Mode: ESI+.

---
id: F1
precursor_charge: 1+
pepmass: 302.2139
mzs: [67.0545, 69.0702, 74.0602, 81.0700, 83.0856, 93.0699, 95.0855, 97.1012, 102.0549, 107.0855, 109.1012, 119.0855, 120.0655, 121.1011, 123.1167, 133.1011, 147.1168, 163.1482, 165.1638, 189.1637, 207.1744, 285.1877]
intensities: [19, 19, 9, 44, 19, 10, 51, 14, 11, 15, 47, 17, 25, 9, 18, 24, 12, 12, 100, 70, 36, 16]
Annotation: Tentative composition C16H32NO2S+. RT 5.6 min.
Peak formulas, by exact mass: 67.0545 C5H7+ | 69.0702 C5H9+ | 74.0602 C3H8NO+ | 81.0700 C6H9+ | 83.0856 C6H11+ | 93.0699 C7H9+ | 95.0855 C7H11+ | 97.1012 C7H13+ | 102.0549 C4H8NO2+ | 107.0855 C8H11+ | 109.1012 C8H13+ | 119.0855 C9H11+ | 121.1011 C9H13+ | 123.1167 C9H15+ | 147.1168 C11H15+ | 163.1482 C12H19+ | 165.1638 C12H21+ | 189.1637 C14H21+ | 207.1744 C14H23O+ (loss of C2H9NOS) | 285.1877 C16H29O2S+ (loss of NH3)

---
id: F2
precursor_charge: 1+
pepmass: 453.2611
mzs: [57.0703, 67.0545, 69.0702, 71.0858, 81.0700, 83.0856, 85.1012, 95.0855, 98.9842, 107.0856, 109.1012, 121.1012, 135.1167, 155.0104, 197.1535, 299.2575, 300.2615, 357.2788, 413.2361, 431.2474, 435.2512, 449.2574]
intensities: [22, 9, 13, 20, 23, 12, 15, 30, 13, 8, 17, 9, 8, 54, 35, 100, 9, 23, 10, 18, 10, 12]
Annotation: Tentative composition C21H42O8P+. RT 5.6 min.
Peak formulas, by exact mass: 57.0703 C4H9+ | 67.0545 C5H7+ | 69.0702 C5H9+ | 71.0858 C5H11+ | 81.0700 C6H9+ | 83.0856 C6H11+ | 85.1012 C6H13+ | 95.0855 C7H11+ | 98.9842 H4O4P+ | 107.0856 C8H11+ | 109.1012 C8H13+ | 121.1012 C9H13+ | 135.1167 C10H15+ | 155.0104 C3H8O5P+ | 197.1535 C12H21O2+ | 299.2575 C18H35O3+ | 435.2512 C21H40O7P+ (loss of H2O)

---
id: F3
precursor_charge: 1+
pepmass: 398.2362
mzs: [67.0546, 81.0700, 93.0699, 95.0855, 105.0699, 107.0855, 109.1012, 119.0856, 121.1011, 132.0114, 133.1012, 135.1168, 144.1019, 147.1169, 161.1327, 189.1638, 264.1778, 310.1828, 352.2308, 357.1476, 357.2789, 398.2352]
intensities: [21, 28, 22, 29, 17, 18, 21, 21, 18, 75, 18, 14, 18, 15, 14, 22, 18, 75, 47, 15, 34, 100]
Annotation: Ion C21H36NO4S+, likely [M+H]+ of C21H35NO4S; structure open. This scan alone may not settle the call. RT 5.6 min.
Peak formulas, by exact mass: 67.0546 C5H7+ | 81.0700 C6H9+ | 93.0699 C7H9+ | 95.0855 C7H11+ | 105.0699 C8H9+ | 107.0855 C8H11+ | 109.1012 C8H13+ | 119.0856 C9H11+ | 121.1011 C9H13+ | 132.0114 C4H6NO2S+ | 135.1168 C10H15+ | 144.1019 C7H14NO2+ | 147.1169 C11H15+ | 161.1327 C12H17+ | 189.1638 C14H21+ | 264.1778 C16H26NS+ | 310.1828 C17H28NO2S+ (loss of C4H8O2) | 352.2308 C20H34NO2S+ (loss of CH2O2) | 398.2352 C21H36NO4S+ (precursor)

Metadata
Organism or sample type: Homo sapiens
MS platform: Q Exactive
Study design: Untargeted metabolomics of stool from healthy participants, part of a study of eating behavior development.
Clinical group: healthy
Extract: ethanol-water (9:1)
Material: stool
Method: C18 RP-UHPLC, Q Exactive, positive mode
Dataset: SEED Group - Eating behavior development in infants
Tags: Metabolomics
